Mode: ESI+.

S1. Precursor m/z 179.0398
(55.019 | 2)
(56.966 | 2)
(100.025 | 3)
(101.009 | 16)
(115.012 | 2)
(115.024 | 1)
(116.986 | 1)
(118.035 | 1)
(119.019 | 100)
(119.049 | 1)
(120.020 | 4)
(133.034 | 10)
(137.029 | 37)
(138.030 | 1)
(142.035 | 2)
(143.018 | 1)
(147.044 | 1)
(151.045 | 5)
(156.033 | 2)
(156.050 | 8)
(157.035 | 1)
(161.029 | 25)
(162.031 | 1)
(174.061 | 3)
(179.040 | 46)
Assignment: Mass differences fit H2O to 161.029, C2H2O to 137.029, CH2O2 to 133.034, C2H4O2 to 119.019. No formula scored well. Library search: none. Energy setting: 27.5.

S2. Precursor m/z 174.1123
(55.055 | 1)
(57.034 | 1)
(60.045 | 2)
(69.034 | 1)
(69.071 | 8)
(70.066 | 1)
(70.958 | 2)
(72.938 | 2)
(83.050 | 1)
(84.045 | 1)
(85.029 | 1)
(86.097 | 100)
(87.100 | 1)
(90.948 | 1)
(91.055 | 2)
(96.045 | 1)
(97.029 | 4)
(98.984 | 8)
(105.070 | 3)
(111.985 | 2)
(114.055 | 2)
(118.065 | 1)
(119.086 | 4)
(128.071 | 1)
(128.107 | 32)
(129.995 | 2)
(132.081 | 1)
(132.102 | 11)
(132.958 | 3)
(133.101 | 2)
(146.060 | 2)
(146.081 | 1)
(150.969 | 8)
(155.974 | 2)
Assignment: Mass differences fit C2H2O to 132.102, CH2O2 to 128.107. Tentatively N-acetyl-l-leucine, CC(=O)NC(CC(C)C)C(=O)O or a related isomer (C8H15NO3, [M+H]+). (p = 0.61). Energy setting: 27.5.
Ranked candidates for C8H15NO3 [M+H]+: N-acetyl-l-leucine, CC(=O)NC(CC(C)C)C(=O)O: 61%; N-Acetyl-allo-isoleucine, CCC(C)C(NC(C)=O)C(=O)O: 6%; N-acetyl-d-norleucine, CCCCC(NC(C)=O)C(=O)O: 6%; other: 27%

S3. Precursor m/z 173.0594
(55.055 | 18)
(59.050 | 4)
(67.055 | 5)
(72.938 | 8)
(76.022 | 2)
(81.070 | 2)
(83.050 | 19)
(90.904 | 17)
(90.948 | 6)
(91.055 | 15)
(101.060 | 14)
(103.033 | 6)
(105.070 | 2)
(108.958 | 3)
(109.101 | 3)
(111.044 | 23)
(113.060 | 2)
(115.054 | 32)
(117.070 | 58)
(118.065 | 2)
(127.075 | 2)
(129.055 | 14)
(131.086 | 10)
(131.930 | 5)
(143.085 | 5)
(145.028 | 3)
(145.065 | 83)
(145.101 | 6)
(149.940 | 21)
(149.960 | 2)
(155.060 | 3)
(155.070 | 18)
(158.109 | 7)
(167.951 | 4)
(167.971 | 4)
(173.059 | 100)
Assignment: Mass differences fit CO to 145.065. C11H9O2+; most likely C11H8O2 as [M+H]+. No structure assigned. (p = 0.90). Energy setting: 27.5.
Ranked candidates for C11H8O2 [M+H]+: Menadione, CC1=CC(=O)c2ccccc2C1=O: 26%; other: 74%

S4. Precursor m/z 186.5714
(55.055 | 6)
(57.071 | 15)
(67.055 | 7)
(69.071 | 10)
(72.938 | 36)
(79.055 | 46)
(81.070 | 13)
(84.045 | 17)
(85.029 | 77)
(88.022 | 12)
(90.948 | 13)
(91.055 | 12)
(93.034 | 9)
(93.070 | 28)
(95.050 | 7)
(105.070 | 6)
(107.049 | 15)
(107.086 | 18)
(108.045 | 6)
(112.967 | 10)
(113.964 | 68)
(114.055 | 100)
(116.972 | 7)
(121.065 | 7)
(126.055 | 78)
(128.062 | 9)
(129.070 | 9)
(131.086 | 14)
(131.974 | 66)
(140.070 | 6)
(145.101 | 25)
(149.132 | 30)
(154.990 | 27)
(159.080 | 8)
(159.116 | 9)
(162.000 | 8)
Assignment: No formula scored well. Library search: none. Energy setting: 27.5.

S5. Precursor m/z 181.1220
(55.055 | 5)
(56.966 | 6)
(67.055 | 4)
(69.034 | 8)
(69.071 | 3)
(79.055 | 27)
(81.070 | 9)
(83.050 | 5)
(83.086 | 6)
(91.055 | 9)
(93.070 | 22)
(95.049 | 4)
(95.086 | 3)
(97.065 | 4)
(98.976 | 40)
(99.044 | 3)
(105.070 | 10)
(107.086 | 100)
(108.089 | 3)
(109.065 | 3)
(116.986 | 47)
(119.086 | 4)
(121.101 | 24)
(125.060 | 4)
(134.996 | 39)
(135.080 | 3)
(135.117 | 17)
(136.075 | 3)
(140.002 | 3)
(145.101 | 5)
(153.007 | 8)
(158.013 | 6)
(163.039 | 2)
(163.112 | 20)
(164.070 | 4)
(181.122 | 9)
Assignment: Mass differences fit H2O to 163.112, CH2O2 to 135.117, C2H4O2 to 121.101. C11H17O2+; most likely C11H16O2 as [M+H]+. No structure assigned. (p = 0.74). Energy setting: 27.5.
Ranked candidates for C11H16O2 [M+H]+: Dihydroactinidiolide, CC1(C)CCCC2(C)OC(=O)C=C12: 9%; 4-(4-methylpent-3-enyl)-2,3-dihydropyran-6-one, CC(C)=CCCC1=CC(=O)OCC1: 7%; 3-hexyl-5-methylidenefuran-2-one, C=C1C=C(CCCCCC)C(=O)O1: 5%; other: 79%

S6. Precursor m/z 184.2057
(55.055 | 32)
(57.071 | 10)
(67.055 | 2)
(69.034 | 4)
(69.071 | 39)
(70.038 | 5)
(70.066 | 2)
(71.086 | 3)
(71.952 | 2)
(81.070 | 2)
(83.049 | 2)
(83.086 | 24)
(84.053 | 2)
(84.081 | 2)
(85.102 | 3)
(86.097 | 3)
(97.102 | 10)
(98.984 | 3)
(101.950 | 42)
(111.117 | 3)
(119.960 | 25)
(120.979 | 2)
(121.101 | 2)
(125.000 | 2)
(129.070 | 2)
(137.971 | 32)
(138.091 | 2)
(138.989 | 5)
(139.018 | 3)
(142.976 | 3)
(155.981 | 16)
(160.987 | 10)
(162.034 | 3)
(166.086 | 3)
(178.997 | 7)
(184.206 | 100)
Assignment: Tentative composition C12H26N+. Energy setting: 27.5.

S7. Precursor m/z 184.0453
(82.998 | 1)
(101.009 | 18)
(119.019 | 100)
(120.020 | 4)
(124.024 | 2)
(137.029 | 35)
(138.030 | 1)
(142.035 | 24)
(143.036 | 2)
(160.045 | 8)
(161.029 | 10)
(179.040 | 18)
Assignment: Reads as magnesium adduct ion (MgC6H10NO4+). (p = 0.63). Energy setting: 27.5.

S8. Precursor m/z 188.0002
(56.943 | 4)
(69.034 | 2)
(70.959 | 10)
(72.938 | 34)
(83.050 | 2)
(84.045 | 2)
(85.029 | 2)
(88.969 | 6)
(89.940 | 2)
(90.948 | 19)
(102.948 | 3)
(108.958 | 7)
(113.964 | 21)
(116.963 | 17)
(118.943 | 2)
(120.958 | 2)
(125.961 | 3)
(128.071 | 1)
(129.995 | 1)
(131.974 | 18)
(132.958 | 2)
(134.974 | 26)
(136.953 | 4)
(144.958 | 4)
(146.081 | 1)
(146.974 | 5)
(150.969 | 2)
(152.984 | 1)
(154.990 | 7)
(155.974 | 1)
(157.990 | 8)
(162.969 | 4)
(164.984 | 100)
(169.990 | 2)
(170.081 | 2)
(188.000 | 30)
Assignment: Reads as inorganic or metal-containing ion. (p = 0.80). Energy setting: 27.5.

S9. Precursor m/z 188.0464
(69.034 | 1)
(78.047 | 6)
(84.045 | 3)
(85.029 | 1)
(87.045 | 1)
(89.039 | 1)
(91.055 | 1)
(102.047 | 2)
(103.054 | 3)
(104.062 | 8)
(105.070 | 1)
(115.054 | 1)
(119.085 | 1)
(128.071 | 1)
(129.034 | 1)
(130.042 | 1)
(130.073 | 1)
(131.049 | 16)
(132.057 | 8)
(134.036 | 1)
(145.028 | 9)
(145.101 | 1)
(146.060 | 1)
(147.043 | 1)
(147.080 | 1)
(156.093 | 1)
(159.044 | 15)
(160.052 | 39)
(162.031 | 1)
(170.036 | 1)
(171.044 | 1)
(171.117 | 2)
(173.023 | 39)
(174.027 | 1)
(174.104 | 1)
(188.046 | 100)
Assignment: Mass differences fit CO to 160.052. By mass alone: 84.045 C4H6NO+. No formula scored well. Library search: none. Energy setting: 27.5.

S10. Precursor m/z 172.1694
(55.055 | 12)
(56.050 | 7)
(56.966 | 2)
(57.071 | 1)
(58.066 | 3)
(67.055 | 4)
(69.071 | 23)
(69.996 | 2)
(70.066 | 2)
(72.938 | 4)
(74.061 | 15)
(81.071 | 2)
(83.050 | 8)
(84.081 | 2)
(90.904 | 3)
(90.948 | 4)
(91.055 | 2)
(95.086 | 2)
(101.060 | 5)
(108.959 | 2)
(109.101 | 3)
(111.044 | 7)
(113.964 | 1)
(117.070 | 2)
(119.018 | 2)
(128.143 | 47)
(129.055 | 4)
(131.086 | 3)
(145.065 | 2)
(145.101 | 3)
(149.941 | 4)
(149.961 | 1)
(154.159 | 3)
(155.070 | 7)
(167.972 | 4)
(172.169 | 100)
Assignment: C10H22NO+; most likely C10H21NO as [M+H]+. No structure assigned. (p = 0.87). Energy setting: 27.5.

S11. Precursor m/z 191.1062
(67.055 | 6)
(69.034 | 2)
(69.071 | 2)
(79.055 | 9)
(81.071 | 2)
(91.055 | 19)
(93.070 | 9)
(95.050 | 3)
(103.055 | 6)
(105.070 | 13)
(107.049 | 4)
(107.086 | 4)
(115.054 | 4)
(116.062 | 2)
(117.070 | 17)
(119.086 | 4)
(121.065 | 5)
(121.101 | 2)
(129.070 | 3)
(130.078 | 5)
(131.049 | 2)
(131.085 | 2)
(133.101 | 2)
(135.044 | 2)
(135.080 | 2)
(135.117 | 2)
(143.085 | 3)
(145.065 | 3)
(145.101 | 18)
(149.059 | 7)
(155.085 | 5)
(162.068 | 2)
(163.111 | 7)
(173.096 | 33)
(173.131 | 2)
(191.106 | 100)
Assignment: Mass differences fit H2O to 173.096, CO to 163.111, C3H6 to 149.059, CH2O2 to 145.101. [M+H]+ of C12H14O2, probably CCC=Cc1oc(O)c2c1CCC=C2. (p = 0.72). Energy setting: 27.5.
Ranked candidates for C12H14O2 [M+H]+: CCC=Cc1oc(O)c2c1CCC=C2: 72%; other: 28%

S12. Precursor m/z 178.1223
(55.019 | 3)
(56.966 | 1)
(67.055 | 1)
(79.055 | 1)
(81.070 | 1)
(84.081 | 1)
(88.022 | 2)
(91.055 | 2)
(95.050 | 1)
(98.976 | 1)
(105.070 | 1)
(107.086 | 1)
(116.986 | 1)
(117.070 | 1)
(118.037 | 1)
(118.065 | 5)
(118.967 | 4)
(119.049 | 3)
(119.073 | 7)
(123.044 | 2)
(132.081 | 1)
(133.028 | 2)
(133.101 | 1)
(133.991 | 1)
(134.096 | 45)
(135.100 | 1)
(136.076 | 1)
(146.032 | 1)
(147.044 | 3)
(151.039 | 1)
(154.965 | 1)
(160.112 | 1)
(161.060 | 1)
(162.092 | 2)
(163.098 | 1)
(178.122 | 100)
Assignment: C11H16NO+; most likely C11H15NO as [M+H]+. No structure assigned. (p = 0.74). Energy setting: 27.5.

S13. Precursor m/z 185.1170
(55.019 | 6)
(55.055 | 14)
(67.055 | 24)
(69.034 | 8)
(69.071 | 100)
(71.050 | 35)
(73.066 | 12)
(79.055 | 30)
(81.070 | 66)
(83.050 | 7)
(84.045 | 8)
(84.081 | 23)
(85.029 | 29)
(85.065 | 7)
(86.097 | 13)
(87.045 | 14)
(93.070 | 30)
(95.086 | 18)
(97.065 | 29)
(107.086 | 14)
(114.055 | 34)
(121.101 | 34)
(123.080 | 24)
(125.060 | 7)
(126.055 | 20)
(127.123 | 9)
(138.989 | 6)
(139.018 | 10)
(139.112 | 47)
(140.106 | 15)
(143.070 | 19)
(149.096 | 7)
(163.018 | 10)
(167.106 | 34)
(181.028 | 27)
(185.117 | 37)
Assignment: Mass differences fit H2O to 167.106, C3H6 to 143.070, CH2O2 to 139.112, CH2O2 + H2O to 121.101. By mass alone: 121.101 C9H13+, 114.055 C5H8NO2+, 81.070 C6H9+, 71.050 C4H7O+, 69.071 C5H9+. No formula scored well. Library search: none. Energy setting: 27.5.

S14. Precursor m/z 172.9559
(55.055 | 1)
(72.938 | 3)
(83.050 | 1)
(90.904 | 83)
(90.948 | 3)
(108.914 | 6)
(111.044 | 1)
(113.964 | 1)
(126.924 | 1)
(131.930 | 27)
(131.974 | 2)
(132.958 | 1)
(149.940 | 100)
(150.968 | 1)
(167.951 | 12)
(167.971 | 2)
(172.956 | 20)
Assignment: Reads as inorganic or metal-containing ion. (p = 0.80). Energy setting: 27.5.

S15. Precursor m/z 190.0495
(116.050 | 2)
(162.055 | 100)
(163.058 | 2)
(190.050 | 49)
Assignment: Mass differences fit CO to 162.055. [M+H]+ of C10H7NO3; best candidate, uncertain: Kynurenic acid, O=C(O)c1cc(=O)c2ccccc2[nH]1. (p = 0.65). Energy setting: 27.5.
Ranked candidates for C10H7NO3 [M+H]+: Kynurenic acid, O=C(O)c1cc(=O)c2ccccc2[nH]1: 65%; 8-hydroxy-2-quinolinecarboxylic acid, O=C(O)c1ccc2cccc(O)c2n1: 5%; other: 30%

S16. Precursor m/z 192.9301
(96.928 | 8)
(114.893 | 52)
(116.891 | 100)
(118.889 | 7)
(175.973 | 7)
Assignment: Reads as inorganic or metal-containing ion. (p = 0.65). Energy setting: 27.5.

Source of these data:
Species named by the depositors: Coriandrum sativum
Acquired on: Q Exactive
Title: Reference metabolome of Coriandrum sativum, several tissues, redundant spectra removed
